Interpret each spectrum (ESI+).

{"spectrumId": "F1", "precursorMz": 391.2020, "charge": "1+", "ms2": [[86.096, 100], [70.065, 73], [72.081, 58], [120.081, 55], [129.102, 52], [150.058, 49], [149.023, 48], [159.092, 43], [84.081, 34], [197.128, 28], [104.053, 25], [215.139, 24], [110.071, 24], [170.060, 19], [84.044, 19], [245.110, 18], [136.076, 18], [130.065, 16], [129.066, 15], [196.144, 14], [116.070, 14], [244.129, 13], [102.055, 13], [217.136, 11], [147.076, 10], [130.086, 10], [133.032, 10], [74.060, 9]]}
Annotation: [M+H]+ of C16H30N4O5S; a weak lead is Gln-Leu-Met, CSCCC(NC(=O)C(CC(C)C)NC(=O)C(N)CCC(N)=O)C(=O)O or something close to it. Likely class: Polypeptides. RT 1.7 min.
Chance of each structure for C16H30N4O5S [M+H]+: Gln-Leu-Met, CSCCC(NC(=O)C(CC(C)C)NC(=O)C(N)CCC(N)=O)C(=O)O, p=0.17; Gln-Ile-Met, CCC(C)C(NC(=O)C(N)CCC(N)=O)C(=O)NC(CCSC)C(=O)O, p=0.14; something else, p=0.69
Peak assignments: 245.110 C14H17N2S+; 244.129 C10H18N3O4+; 217.136 C10H21N2OS+; 215.139 C10H19N2O3+; 197.128 C10H17N2O2+; 196.144 C10H18N3O+; 159.092 C10H11N2+; 150.058 C5H12NO2S+; 149.023 C8H5O3+; 147.076 C5H11N2O3+; 133.032 C5H9O2S+; 130.086 C6H12NO2+; 130.065 C9H8N+; 129.066 C5H9N2O2+; 116.070 C5H10NO2+; 110.071 C5H8N3+; 104.053 C4H10NS+; 102.055 C4H8NO2+; 86.096 C5H12N+; 84.081 C5H10N+; 84.044 C4H6NO+; 74.060 C3H8NO+; 72.081 C4H10N+; 70.065 C4H8N+

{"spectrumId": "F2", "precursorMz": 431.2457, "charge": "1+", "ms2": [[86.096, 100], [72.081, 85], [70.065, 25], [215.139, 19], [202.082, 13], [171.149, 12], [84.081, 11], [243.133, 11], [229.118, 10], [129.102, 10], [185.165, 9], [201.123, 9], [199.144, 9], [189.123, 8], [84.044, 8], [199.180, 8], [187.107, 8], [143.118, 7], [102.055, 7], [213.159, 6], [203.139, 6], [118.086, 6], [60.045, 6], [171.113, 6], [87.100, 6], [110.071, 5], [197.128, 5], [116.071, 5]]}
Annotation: Small ions: 171.149 C9H19N2O+, 143.118 C7H15N2O+, 118.086 C5H12NO2+, 110.071 C5H8N3+, 102.055 C4H8NO2+, 86.096 C5H12N+, 84.081 C5H10N+, 84.044 C4H6NO+, 72.081 C4H10N+, 70.065 C4H8N+, 60.045 C2H6NO+. RT 1.8 min.

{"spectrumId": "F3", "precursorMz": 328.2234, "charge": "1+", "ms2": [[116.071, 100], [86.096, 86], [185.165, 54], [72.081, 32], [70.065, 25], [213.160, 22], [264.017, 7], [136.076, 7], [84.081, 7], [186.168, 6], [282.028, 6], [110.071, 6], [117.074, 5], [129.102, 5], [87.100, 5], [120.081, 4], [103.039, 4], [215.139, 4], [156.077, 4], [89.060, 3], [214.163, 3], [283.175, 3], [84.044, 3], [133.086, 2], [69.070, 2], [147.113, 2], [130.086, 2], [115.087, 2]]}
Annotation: [M+H]+ of C16H29N3O4; a weak lead is Leu-Val-Pro, CC(C)CC(N)C(=O)NC(C(=O)N1CCCC1C(=O)O)C(C)C or something close to it. RT 1.6 min.
Chance of each structure for C16H29N3O4 [M+H]+: Ile-Val-Pro, CCC(C)C(N)C(=O)NC(C(=O)N1CCCC1C(=O)O)C(C)C, p=0.10; Val-Ile-Pro, CCC(C)C(NC(=O)C(N)C(C)C)C(=O)N1CCCC1C(=O)O, p=0.08; Leu-Val-Pro, CC(C)CC(N)C(=O)NC(C(=O)N1CCCC1C(=O)O)C(C)C, p=0.06; Val-Leu-Pro, CC(C)CC(NC(=O)C(N)C(C)C)C(=O)N1CCCC1C(=O)O, p=0.04; something else, p=0.72
Peak assignments: 213.160 C11H21N2O2+; 185.165 C10H21N2O+; 116.071 C5H10NO2+; 110.071 C5H8N3+; 86.096 C5H12N+; 84.081 C5H10N+; 72.081 C4H10N+; 70.065 C4H8N+

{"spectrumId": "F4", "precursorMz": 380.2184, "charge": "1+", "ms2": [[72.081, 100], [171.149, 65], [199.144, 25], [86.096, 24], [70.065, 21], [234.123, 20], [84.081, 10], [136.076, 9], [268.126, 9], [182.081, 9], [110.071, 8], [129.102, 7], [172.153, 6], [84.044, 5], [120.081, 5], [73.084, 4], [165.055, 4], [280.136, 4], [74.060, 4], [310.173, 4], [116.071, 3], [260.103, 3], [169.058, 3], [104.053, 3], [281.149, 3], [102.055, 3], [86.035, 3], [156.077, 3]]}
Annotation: [M+H]+ of C19H29N3O5; a weak lead is Val-Val-Tyr, CC(C)C(N)C(=O)NC(C(=O)NC(Cc1ccc(O)cc1)C(=O)O)C(C)C or something close to it. Likely class: Polypeptides. RT 1.7 min.
Chance of each structure for C19H29N3O5 [M+H]+: Val-Val-Tyr, CC(C)C(N)C(=O)NC(C(=O)NC(Cc1ccc(O)cc1)C(=O)O)C(C)C, p=0.56; something else, p=0.44
Peak assignments: 234.123 C12H16N3O2+; 199.144 C10H19N2O2+; 182.081 C9H12NO3+; 171.149 C9H19N2O+; 165.055 C9H9O3+; 110.071 C5H8N3+; 86.096 C5H12N+; 84.081 C5H10N+; 84.044 C4H6NO+; 74.060 C3H8NO+; 72.081 C4H10N+; 70.065 C4H8N+

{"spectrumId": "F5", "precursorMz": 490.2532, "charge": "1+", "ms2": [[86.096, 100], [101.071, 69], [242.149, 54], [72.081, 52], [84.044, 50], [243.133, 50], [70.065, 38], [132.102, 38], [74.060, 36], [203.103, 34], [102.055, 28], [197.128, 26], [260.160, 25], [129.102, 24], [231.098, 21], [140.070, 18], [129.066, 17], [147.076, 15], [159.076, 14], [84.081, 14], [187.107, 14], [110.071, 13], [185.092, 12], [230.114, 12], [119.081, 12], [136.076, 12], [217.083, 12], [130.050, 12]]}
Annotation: Tentative formulas, best first: C25H36N3O7+ 0.17. Small ions: 159.076 C6H11N2O3+, 147.076 C5H11N2O3+, 132.102 C6H14NO2+, 130.050 C5H8NO3+, 129.066 C5H9N2O2+, 119.081 C4H11N2O2+, 110.071 C5H8N3+, 102.055 C4H8NO2+, 101.071 C4H9N2O+, 86.096 C5H12N+, 84.081 C5H10N+, 84.044 C4H6NO+, 74.060 C3H8NO+, 72.081 C4H10N+, 70.065 C4H8N+. RT 1.3 min.

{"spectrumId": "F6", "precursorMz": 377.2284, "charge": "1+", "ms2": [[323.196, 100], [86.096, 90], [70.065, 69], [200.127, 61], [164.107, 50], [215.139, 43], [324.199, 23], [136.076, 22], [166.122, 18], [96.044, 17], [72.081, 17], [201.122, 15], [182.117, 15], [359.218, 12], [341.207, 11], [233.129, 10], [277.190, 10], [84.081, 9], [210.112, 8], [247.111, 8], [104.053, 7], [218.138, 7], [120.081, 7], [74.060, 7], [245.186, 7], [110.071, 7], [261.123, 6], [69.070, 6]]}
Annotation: Likely formula C17H32N2O7 ([M+H]+, ion C17H33N2O7+). RT 1.8 min.
Peak assignments: 359.218 C17H31N2O6+ (loss of H2O); 341.207 C17H29N2O5+ (loss of 2 H2O); 323.196 C17H27N2O4+ (loss of 3 H2O); 277.190 C16H25N2O2+; 261.123 C14H17N2O3+; 245.186 C12H25N2O3+; 218.138 C10H20NO4+; 215.139 C10H19N2O3+; 200.127 C10H18NO3+; 182.117 C10H16NO2+; 166.122 C10H16NO+; 164.107 C10H14NO+; 96.044 C5H6NO+; 86.096 C5H12N+; 84.081 C5H10N+; 74.060 C3H8NO+; 72.081 C4H10N+; 70.065 C4H8N+; 69.070 C5H9+

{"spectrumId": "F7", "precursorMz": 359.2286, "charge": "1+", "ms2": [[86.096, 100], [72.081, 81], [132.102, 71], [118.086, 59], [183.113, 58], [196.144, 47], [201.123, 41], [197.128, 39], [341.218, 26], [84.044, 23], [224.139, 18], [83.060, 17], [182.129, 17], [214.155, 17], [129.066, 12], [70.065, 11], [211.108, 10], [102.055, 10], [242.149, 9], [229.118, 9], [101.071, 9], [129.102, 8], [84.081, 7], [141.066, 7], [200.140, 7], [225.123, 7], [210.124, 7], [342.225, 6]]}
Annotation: [M+H]+ of C16H30N4O5; a weak lead is Gln-Val-Leu, CC(C)CC(NC(=O)C(NC(=O)C(N)CCC(N)=O)C(C)C)C(=O)O or something close to it. RT 1.8 min.
Chance of each structure for C16H30N4O5 [M+H]+: Gln-Val-Leu, CC(C)CC(NC(=O)C(NC(=O)C(N)CCC(N)=O)C(C)C)C(=O)O, p=0.33; Gln-Val-Ile, CCC(C)C(NC(=O)C(NC(=O)C(N)CCC(N)=O)C(C)C)C(=O)O, p=0.12; something else, p=0.55
Peak assignments: 341.218 C16H29N4O4+ (loss of H2O); 242.149 C11H20N3O3+; 229.118 C10H17N2O4+; 225.123 C11H17N2O3+; 224.139 C11H18N3O2+; 214.155 C10H20N3O2+; 211.108 C10H15N2O3+; 210.124 C10H16N3O2+; 201.123 C9H17N2O3+; 200.140 C9H18N3O2+; 197.128 C10H17N2O2+; 196.144 C10H18N3O+; 183.113 C9H15N2O2+; 182.129 C9H16N3O+; 141.066 C6H9N2O2+; 132.102 C6H14NO2+; 129.066 C5H9N2O2+; 118.086 C5H12NO2+; 102.055 C4H8NO2+; 101.071 C4H9N2O+; 86.096 C5H12N+; 84.081 C5H10N+; 84.044 C4H6NO+; 83.060 C4H7N2+; 72.081 C4H10N+; 70.065 C4H8N+

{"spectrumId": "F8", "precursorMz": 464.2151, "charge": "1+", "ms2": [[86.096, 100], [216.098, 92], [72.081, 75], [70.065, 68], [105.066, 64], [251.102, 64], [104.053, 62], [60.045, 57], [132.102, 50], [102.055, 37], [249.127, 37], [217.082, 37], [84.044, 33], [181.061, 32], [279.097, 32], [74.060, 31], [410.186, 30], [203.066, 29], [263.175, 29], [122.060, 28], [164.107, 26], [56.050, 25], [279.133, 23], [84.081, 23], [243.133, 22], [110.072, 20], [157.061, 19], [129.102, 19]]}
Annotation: Small ions: 164.107 C10H14NO+, 157.061 C6H9N2O3+, 132.102 C6H14NO2+, 122.060 C7H8NO+, 105.066 C3H9N2O2+, 102.055 C4H8NO2+, 86.096 C5H12N+, 84.081 C5H10N+, 84.044 C4H6NO+, 74.060 C3H8NO+, 72.081 C4H10N+, 70.065 C4H8N+, 60.045 C2H6NO+, 56.050 C3H6N+. RT 1.3 min.

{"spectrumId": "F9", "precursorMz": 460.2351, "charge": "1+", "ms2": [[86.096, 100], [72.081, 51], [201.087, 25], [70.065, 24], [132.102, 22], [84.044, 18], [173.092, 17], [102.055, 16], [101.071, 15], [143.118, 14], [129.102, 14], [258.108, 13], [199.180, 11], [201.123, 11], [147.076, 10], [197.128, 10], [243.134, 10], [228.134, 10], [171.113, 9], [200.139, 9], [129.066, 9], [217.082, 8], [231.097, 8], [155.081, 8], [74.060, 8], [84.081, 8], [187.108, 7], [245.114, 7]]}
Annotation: Small ions: 173.092 C7H13N2O3+, 155.081 C7H11N2O2+, 147.076 C5H11N2O3+, 143.118 C7H15N2O+, 132.102 C6H14NO2+, 129.066 C5H9N2O2+, 102.055 C4H8NO2+, 101.071 C4H9N2O+, 86.096 C5H12N+, 84.081 C5H10N+, 84.044 C4H6NO+, 74.060 C3H8NO+, 72.081 C4H10N+, 70.065 C4H8N+. RT 1.4 min.

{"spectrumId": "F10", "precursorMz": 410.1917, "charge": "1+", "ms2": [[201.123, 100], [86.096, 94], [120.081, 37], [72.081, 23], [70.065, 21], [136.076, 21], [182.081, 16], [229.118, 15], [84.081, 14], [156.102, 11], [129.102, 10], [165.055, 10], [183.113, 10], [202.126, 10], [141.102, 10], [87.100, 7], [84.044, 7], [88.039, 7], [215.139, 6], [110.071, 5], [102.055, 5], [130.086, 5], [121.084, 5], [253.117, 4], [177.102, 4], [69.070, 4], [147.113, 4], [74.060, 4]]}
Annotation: [M+H]+ of C19H27N3O7; a weak lead is Asp-Ile-Tyr, CCC(C)C(NC(=O)C(N)CC(=O)O)C(=O)NC(Cc1ccc(O)cc1)C(=O)O or something close to it. RT 1.8 min.
Chance of each structure for C19H27N3O7 [M+H]+: Asp-Ile-Tyr, CCC(C)C(NC(=O)C(N)CC(=O)O)C(=O)NC(Cc1ccc(O)cc1)C(=O)O, p=0.32; Asp-Leu-Tyr, CC(C)CC(NC(=O)C(N)CC(=O)O)C(=O)NC(Cc1ccc(O)cc1)C(=O)O, p=0.08; something else, p=0.60
Peak assignments: 253.117 C12H17N2O4+; 229.118 C10H17N2O4+; 215.139 C10H19N2O3+; 201.123 C9H17N2O3+; 183.113 C9H15N2O2+; 182.081 C9H12NO3+; 177.102 C10H13N2O+; 165.055 C9H9O3+; 156.102 C8H14NO2+; 147.113 C6H15N2O2+; 141.102 C7H13N2O+; 130.086 C6H12NO2+; 110.071 C5H8N3+; 102.055 C4H8NO2+; 88.039 C3H6NO2+; 86.096 C5H12N+; 84.081 C5H10N+; 84.044 C4H6NO+; 74.060 C3H8NO+; 72.081 C4H10N+; 70.065 C4H8N+; 69.070 C5H9+

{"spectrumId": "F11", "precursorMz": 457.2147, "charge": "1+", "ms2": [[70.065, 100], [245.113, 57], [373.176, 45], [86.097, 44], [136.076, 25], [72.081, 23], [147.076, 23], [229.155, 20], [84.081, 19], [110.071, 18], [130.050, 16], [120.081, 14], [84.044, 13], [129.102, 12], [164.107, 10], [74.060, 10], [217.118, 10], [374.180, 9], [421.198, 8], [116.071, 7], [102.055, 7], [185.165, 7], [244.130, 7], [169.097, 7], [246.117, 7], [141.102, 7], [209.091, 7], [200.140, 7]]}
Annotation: Best ion formula, uncertain: C21H33N2O9+. A better scan would help confirm this. RT 1.5 min.
Peak assignments: 421.198 C21H29N2O7+ (loss of 2 H2O); 373.176 C20H25N2O5+ (loss of CH8O4); 245.113 C10H17N2O5+; 229.155 C11H21N2O3+; 217.118 C9H17N2O4+; 209.091 C10H13N2O3+; 185.165 C10H21N2O+; 169.097 C8H13N2O2+; 164.107 C10H14NO+; 147.076 C5H11N2O3+; 141.102 C7H13N2O+; 130.050 C5H8NO3+; 116.071 C5H10NO2+; 102.055 C4H8NO2+; 86.097 C5H12N+; 84.081 C5H10N+; 84.044 C4H6NO+; 74.060 C3H8NO+; 72.081 C4H10N+; 70.065 C4H8N+

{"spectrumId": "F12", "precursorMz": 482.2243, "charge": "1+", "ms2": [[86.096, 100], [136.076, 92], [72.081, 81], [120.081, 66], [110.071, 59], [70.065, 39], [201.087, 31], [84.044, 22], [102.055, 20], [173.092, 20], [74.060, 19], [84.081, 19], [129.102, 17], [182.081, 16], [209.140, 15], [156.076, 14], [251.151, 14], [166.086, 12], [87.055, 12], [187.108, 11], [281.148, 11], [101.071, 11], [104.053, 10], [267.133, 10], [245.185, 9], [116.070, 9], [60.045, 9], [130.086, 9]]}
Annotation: Best ion formula, uncertain: C19H33N5NaO8+. Another ion of the same compound would help confirm this. RT 1.6 min.
Peak assignments: 267.133 C13H19N2O4+; 201.087 C8H13N2O4+; 187.108 C8H15N2O3+; 182.081 C9H12NO3+; 173.092 C7H13N2O3+; 166.086 C9H12NO2+; 156.076 C6H10N3O2+; 130.086 C6H12NO2+; 116.070 C5H10NO2+; 110.071 C5H8N3+; 102.055 C4H8NO2+; 101.071 C4H9N2O+; 87.055 C3H7N2O+; 86.096 C5H12N+; 84.081 C5H10N+; 84.044 C4H6NO+; 74.060 C3H8NO+; 72.081 C4H10N+; 70.065 C4H8N+; 60.045 C2H6NO+

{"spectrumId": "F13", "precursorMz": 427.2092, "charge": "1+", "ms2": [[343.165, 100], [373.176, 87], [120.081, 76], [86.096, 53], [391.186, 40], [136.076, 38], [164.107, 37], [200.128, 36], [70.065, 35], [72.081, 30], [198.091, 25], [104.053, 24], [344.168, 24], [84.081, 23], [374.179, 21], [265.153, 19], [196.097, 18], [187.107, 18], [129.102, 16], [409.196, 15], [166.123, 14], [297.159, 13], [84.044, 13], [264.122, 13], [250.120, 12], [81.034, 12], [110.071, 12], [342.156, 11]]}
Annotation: Tentative formulas, best first: C17H35N2O8S+ 0.09. Small ions: 166.123 C10H16NO+, 164.107 C10H14NO+, 110.071 C5H8N3+, 86.096 C5H12N+, 84.081 C5H10N+, 84.044 C4H6NO+, 81.034 C5H5O+, 72.081 C4H10N+, 70.065 C4H8N+. RT 1.5 min.

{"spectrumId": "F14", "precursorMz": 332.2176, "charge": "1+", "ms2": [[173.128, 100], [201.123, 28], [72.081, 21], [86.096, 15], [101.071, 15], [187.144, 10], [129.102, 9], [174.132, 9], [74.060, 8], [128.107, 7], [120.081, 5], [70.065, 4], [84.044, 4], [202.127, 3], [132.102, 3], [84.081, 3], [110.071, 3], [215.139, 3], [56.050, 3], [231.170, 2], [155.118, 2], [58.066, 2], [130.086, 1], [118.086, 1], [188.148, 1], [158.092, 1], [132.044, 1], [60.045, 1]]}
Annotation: Likely formula C15H29N3O5 ([M+H]+, ion C15H30N3O5+). RT 1.8 min.
Chance of each structure for C15H29N3O5 [M+H]+: Thr-Val-Leu, CC(C)CC(NC(=O)C(NC(=O)C(N)C(C)O)C(C)C)C(=O)O, p=0.20; Thr-Val-Ile, CCC(C)C(NC(=O)C(NC(=O)C(N)C(C)O)C(C)C)C(=O)O, p=0.14; something else, p=0.66
Peak assignments: 201.123 C9H17N2O3+; 187.144 C9H19N2O2+; 173.128 C8H17N2O2+; 128.107 C7H14NO+; 101.071 C4H9N2O+; 86.096 C5H12N+; 74.060 C3H8NO+; 72.081 C4H10N+; 70.065 C4H8N+

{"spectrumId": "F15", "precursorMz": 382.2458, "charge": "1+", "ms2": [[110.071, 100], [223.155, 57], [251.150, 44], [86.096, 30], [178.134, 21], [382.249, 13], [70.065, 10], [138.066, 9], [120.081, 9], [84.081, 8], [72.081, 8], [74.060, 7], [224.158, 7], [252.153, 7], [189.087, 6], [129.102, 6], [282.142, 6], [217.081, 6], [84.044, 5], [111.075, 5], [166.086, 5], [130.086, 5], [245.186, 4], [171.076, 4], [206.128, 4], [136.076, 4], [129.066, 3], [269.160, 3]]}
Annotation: [M+H]+ of C18H31N5O4; a weak lead is CCC(C)C(NC(=O)C(Cc1cnc[nH]1)NC(=O)C(N)CC(C)C)C(=O)O or something close to it. Likely class: Polypeptides. RT 1.6 min.
Peak assignments: 382.249 precursor; 251.150 C12H19N4O2+; 245.186 C12H25N2O3+; 223.155 C11H19N4O+; 189.087 C7H13N2O4+; 178.134 C10H16N3+; 171.076 C7H11N2O3+; 166.086 C9H12NO2+; 138.066 C6H8N3O+; 130.086 C6H12NO2+; 110.071 C5H8N3+; 86.096 C5H12N+; 84.081 C5H10N+; 84.044 C4H6NO+; 74.060 C3H8NO+; 72.081 C4H10N+; 70.065 C4H8N+

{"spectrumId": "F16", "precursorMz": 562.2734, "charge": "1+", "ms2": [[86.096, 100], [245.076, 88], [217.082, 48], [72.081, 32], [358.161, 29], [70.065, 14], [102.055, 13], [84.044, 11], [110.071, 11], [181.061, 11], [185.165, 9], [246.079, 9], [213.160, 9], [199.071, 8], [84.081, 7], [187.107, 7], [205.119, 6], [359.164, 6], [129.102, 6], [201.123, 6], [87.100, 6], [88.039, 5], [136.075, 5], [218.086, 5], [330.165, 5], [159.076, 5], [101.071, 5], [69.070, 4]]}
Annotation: Best ion formula, uncertain: C23H40N5O11+. A better scan would help confirm this. RT 1.5 min.
Peak assignments: 358.161 C15H24N3O7+; 330.165 C14H24N3O6+; 245.076 C9H13N2O6+; 217.082 C8H13N2O5+; 213.160 C11H21N2O2+; 205.119 C8H17N2O4+; 201.123 C9H17N2O3+; 199.071 C8H11N2O4+; 187.107 C8H15N2O3+; 185.165 C10H21N2O+; 181.061 C8H9N2O3+; 159.076 C6H11N2O3+; 110.071 C5H8N3+; 102.055 C4H8NO2+; 101.071 C4H9N2O+; 88.039 C3H6NO2+; 86.096 C5H12N+; 84.081 C5H10N+; 84.044 C4H6NO+; 72.081 C4H10N+; 70.065 C4H8N+; 69.070 C5H9+

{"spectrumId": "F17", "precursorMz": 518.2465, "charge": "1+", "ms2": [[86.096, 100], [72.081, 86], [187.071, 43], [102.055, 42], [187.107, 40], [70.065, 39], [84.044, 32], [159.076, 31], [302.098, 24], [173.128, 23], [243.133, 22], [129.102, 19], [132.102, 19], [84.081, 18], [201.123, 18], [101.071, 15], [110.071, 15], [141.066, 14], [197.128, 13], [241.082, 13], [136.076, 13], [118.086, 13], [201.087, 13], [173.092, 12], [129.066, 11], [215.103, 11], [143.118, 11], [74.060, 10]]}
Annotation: Likely formula C21H35N5O10 ([M+H]+, ion C21H36N5O10+). A better scan would help confirm this. RT 1.6 min.
Peak assignments: 302.098 C11H16N3O7+; 243.133 C11H19N2O4+; 241.082 C10H13N2O5+; 215.103 C9H15N2O4+; 201.123 C9H17N2O3+; 201.087 C8H13N2O4+; 197.128 C10H17N2O2+; 187.107 C8H15N2O3+; 187.071 C7H11N2O4+; 173.128 C8H17N2O2+; 173.092 C7H13N2O3+; 159.076 C6H11N2O3+; 143.118 C7H15N2O+; 141.066 C6H9N2O2+; 132.102 C6H14NO2+; 129.066 C5H9N2O2+; 118.086 C5H12NO2+; 110.071 C5H8N3+; 102.055 C4H8NO2+; 101.071 C4H9N2O+; 86.096 C5H12N+; 84.081 C5H10N+; 84.044 C4H6NO+; 74.060 C3H8NO+; 72.081 C4H10N+; 70.065 C4H8N+

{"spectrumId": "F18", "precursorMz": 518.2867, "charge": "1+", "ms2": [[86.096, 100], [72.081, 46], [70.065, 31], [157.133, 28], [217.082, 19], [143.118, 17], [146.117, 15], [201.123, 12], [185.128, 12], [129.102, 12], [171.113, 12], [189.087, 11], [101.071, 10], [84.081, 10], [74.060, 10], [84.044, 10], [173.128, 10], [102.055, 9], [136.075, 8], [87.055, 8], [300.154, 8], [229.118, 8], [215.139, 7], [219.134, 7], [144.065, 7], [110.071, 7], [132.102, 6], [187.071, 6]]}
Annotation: Small ions: 173.128 C8H17N2O2+, 171.113 C8H15N2O2+, 157.133 C8H17N2O+, 146.117 C7H16NO2+, 144.065 C6H10NO3+, 143.118 C7H15N2O+, 132.102 C6H14NO2+, 110.071 C5H8N3+, 102.055 C4H8NO2+, 101.071 C4H9N2O+, 87.055 C3H7N2O+, 86.096 C5H12N+, 84.081 C5H10N+, 84.044 C4H6NO+, 74.060 C3H8NO+, 72.081 C4H10N+, 70.065 C4H8N+. RT 1.8 min.

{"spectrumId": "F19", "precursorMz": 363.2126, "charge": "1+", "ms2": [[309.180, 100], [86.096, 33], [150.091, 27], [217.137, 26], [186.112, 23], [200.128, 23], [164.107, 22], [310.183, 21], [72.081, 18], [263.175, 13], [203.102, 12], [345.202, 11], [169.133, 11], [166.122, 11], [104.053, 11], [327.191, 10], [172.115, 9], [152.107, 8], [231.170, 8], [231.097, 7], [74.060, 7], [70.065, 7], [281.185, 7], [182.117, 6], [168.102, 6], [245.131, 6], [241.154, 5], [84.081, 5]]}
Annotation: Best ion formula, uncertain: C16H31N2O7+. A better scan would help confirm this. RT 1.3 min.
Peak assignments: 345.202 C16H29N2O6+ (loss of H2O); 327.191 C16H27N2O5+ (loss of 2 H2O); 309.180 C16H25N2O4+ (loss of 3 H2O); 281.185 C15H25N2O3+ (loss of CH6O4); 263.175 C15H23N2O2+; 241.154 C12H21N2O3+; 231.170 C11H23N2O3+; 231.097 C9H15N2O5+; 203.102 C8H15N2O4+; 200.128 C10H18NO3+; 186.112 C9H16NO3+; 182.117 C10H16NO2+; 169.133 C9H17N2O+; 168.102 C9H14NO2+; 166.122 C10H16NO+; 164.107 C10H14NO+; 152.107 C9H14NO+; 150.091 C9H12NO+; 86.096 C5H12N+; 84.081 C5H10N+; 74.060 C3H8NO+; 72.081 C4H10N+; 70.065 C4H8N+

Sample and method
Organism or sample type: Mus musculus
Instrument: Q Exactive
This injection: strain: C57BL/6N; material: feces; method: C18 UHPLC, Q Exactive, positive mode
Title: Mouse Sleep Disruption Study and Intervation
